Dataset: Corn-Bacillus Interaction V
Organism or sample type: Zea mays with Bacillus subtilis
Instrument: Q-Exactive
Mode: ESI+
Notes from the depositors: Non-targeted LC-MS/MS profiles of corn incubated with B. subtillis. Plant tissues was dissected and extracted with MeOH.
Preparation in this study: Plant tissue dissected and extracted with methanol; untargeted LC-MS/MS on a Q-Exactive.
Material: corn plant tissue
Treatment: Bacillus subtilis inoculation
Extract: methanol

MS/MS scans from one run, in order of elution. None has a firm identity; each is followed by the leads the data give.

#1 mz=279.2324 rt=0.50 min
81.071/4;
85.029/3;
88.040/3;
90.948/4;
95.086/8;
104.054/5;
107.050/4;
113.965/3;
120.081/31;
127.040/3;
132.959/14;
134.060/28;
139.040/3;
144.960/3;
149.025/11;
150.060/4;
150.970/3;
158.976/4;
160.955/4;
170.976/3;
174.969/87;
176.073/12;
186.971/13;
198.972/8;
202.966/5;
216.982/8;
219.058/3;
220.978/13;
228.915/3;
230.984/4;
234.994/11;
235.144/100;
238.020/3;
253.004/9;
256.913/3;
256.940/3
Low-mass fragments fit 95.086 C7H11+.

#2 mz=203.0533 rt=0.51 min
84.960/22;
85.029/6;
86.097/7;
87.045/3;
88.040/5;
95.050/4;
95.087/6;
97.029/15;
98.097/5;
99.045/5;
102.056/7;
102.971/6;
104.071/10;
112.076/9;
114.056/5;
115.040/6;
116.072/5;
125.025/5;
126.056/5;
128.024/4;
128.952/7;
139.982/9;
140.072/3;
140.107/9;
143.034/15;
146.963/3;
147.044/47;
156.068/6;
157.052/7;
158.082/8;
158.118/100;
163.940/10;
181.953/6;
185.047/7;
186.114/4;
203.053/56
Tentative composition C6H12NaO6+. This scan alone may not settle the call. Much of the strong signal is not assigned to this ion.

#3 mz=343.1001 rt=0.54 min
164.034/3;
165.112/2;
180.063/20;
181.047/100 C7H10NaO4+;
182.051/9;
185.042/4 C6H10NaO5+;
343.100/42 precursor
Tentative composition C13H20NaO9+.

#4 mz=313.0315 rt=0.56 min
85.030/13;
97.030/3;
105.019/4;
107.051/21;
115.077/3;
117.093/19;
127.041/9;
135.083/18;
135.104/21;
151.039/22 C8H7O3+;
153.055/100 C8H9O3+;
180.091/2;
185.045/26 C8H9O5+;
191.074/9;
203.055/2;
219.021/3;
226.019/2;
244.029/4;
266.913/2;
273.945/2;
292.051/3
Tentative composition C11H14KO8+. This ion alone may not settle the call.

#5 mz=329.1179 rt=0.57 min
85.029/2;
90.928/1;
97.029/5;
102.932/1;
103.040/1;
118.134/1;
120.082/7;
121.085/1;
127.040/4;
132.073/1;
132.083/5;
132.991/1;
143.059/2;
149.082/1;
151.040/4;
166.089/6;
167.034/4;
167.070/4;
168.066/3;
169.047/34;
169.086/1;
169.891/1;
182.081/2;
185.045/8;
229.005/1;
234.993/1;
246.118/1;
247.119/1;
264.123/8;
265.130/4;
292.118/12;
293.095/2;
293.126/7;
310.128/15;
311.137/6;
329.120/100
Low-mass fragments fit 168.066 C8H10NO3+, 97.029 C5H5O2+, 85.029 C4H5O2+.

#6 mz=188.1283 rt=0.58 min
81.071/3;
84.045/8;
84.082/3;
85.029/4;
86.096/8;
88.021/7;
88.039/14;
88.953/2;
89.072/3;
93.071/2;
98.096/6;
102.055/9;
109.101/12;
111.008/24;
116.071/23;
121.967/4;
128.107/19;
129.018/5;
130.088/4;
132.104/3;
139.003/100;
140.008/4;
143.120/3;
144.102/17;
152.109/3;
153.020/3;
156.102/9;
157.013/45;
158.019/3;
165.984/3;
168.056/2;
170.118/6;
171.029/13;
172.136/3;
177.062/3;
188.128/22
Tentative composition C9H18NO3+. The call may need more than this one scan. Much of the strong signal is not assigned to this ion.

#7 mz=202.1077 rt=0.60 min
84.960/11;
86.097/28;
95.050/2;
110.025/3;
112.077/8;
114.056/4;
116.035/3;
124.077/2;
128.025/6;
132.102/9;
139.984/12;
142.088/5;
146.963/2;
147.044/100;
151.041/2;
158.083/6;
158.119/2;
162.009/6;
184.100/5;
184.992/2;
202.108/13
C9H16NO4+; most likely C9H15NO4 as [M+H]+. No structure assigned. Much of the strong signal is not assigned to this ion.

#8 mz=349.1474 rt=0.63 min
85.028/1 C4H5O2+;
111.044/1 C6H7O2+;
114.093/1;
139.039/8 C7H7O3+;
140.044/1;
171.065/13 C8H11O4+;
172.071/1;
187.094/7 C7H16NaO4+;
188.100/1;
230.985/1;
231.138/1;
349.147/100 precursor
C13H26NaO9+; most likely C13H26O9 as [M+Na]+. No structure assigned.
